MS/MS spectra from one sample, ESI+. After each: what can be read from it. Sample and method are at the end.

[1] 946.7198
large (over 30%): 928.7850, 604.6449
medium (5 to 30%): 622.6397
Ion formula C52H100NO13+; adduct and structure open. A better scan would help confirm this. Some main peaks are unassigned, so the spectrum may be mixed. tR 1388 s.

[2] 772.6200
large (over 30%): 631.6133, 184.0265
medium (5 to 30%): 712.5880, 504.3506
Ion formula C44H87NO7P+; adduct and structure open. A better scan would help confirm this. Some main peaks are unassigned, so the spectrum may be mixed. tR 1365 s.

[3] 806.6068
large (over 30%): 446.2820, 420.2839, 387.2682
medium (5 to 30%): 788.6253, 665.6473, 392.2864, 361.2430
Ion formula C47H85NO7P+; adduct and structure open. A better scan would help confirm this. tR 1391 s.

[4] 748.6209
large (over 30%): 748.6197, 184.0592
Ion formula probably C42H87NO7P+. A better scan would help confirm this. tR 1379 s.

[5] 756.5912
large (over 30%): 420.2999
medium (5 to 30%): 738.6436, 337.2761 [C24H35N+•]
Likely formula C43H82NO7P ([M+H]+, ion C43H83NO7P+). (p = 0.78). tR 1399 s.

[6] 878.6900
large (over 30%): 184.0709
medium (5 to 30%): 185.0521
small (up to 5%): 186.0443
Ion formula probably C52H95NO7P+. The selected precursor is its M+2 isotope peak. tR 1386 s.

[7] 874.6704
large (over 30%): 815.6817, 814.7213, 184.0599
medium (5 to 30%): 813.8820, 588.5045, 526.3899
Ion formula probably C52H93NO7P+. A better scan would help confirm this. tR 1376 s.

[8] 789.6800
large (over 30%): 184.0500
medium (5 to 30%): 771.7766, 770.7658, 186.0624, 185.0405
Tentatively the lipid SM 40:0;O2 (C45H93N2O6P, [M+H]+). This ion alone may not settle the call. (p = 0.51). tR 1403 s.

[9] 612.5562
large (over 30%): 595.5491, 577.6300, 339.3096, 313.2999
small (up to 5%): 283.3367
Ion formula probably C37H74NO5+. tR 1401 s.

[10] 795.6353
large (over 30%): 736.5636 [C41H80NNaO6P+], 612.5702
medium (5 to 30%): 737.5671, 613.5743, 146.9823 [C2H5NaO4P+]
Likely formula C44H89N2O6P ([M+Na]+, ion C44H89N2NaO6P+). Likely class: Sphingolipids. (p = 0.78). tR 1363 s.

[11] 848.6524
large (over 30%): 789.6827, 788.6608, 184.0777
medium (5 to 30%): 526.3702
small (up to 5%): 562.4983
Ion formula probably C50H91NO7P+. tR 1368 s.

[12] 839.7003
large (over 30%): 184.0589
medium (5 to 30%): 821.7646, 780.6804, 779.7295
Ion formula probably C49H96N2O6P+. A better scan would help confirm this. tR 1402 s.

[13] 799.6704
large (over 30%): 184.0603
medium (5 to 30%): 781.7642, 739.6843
Ion formula probably C46H92N2O6P+. A better scan would help confirm this. tR 1388 s.

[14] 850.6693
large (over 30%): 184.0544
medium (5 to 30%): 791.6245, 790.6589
Ion formula C50H93NO7P+; adduct and structure open. A better scan would help confirm this. Some main peaks are unassigned, so the spectrum may be mixed. tR 1385 s.

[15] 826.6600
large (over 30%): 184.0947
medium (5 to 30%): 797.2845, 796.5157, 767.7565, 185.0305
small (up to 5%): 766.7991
Ion formula probably C48H91NO7P+. The selected precursor is its M+2 isotope peak. tR 1383 s.

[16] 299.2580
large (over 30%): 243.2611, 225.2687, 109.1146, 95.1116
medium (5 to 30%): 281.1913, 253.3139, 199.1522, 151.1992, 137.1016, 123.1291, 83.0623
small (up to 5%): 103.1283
Ion formula probably C18H35O3+. A better scan would help confirm this. tR 1366 s.

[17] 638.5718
large (over 30%): 621.5913, 603.5610 [C39H73NO3+•], 339.2923 [C24H37N+•]
medium (5 to 30%): 620.7726
Ion formula probably C39H76NO5+. (p = 0.73). tR 1405 s.

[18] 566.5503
large (over 30%): 310.3468 [C21H44N+], 300.3032, 282.3366
medium (5 to 30%): 328.3567 [C21H46NO+]
Ion formula probably C36H72NO3+. (p = 0.71). tR 1410 s.

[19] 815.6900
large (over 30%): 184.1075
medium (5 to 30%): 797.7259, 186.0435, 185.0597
Ion formula probably C47H94N2O6P+. The selected precursor is its M+2 isotope peak. tR 1412 s.

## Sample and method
Organism: Homo sapiens
Instrument: LTQ Velos ETD
Method: LC-MS/MS lipidomics, positive mode
Material: blood plasma
Clinical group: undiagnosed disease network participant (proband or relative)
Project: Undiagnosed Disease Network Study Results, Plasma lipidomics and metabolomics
